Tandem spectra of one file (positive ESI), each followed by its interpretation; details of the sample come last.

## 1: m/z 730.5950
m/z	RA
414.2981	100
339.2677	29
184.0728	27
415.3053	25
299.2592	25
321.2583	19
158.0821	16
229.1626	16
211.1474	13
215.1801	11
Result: Ion formula probably C45H80NO6+. Observed at 12.2 min.
Annotated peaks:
- 158.0821 C7H12NO3+
- 211.1474 C16H19+
- 215.1801 C16H23+
- 299.2592 C18H35O3+
- 321.2583 C24H33+
- 339.2677 C24H35O+
- 414.2981 C26H40NO3+
- 415.3053 C23H43O6+
Candidates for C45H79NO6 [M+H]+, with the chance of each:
- CCCCCCCCCCCCCCCCCCC(=O)OC1CCC2(C)C(CCC3C2CC(O)C2(C)C(C(C)CCC(=O)NCC(=O)O)CCC32)C1, p=0.29
- not listed, p=0.71

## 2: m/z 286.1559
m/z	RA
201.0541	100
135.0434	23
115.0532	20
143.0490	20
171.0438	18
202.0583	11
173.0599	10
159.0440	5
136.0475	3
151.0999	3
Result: Ion formula probably C16H20N3O2+. Observed at 4.1 min.
Annotated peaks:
- 115.0532 C9H7+
- 135.0434 C8H7O2+
- 143.0490 C10H7O+
- 159.0440 C10H7O2+
- 171.0438 C11H7O2+
- 173.0599 C11H9O2+

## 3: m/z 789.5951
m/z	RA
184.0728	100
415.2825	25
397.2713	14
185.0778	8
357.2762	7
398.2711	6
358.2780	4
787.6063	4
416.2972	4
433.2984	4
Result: Ion formula probably C46H82N2O6P+. This scan alone may not settle the call. Observed at 11.5 min.
Annotated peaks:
- 184.0728 C5H15NO4P+
- 398.2711 C25H36NO3+

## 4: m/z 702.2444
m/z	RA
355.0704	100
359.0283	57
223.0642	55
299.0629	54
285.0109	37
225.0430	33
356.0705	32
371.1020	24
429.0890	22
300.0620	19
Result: Likely siloxane background ion. Observed at 12.6 min.

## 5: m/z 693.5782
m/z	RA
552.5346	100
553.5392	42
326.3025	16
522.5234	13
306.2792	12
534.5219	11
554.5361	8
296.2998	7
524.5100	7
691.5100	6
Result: Likely inorganic or metal-containing ion. Observed at 12.2 min.

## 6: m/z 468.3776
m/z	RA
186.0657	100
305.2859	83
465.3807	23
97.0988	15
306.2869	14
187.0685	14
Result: Ion formula probably C29H51NNaO2+. Another ion of the same compound would help confirm this. Observed at 11.2 min.
Annotated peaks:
- 305.2859 C21H37O+

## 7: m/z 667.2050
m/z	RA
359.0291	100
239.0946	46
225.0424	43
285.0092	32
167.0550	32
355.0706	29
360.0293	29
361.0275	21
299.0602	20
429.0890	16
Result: Likely siloxane background ion. Observed at 12.6 min.

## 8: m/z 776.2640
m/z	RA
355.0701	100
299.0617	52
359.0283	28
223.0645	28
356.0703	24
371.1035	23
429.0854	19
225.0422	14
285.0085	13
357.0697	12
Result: Likely siloxane background ion. Observed at 13.5 min.

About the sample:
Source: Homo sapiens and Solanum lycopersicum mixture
Instrument: maXis
Preparation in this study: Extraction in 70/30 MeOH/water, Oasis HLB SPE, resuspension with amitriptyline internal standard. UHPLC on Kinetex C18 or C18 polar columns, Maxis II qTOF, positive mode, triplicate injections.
Sample metadata: material: mixture of human serum (NIST SRM 1950), human fecal extracts and tomato seedling extract; extract: 70/30 methanol/water, SPE Oasis HLB; serum percent: 0
Project: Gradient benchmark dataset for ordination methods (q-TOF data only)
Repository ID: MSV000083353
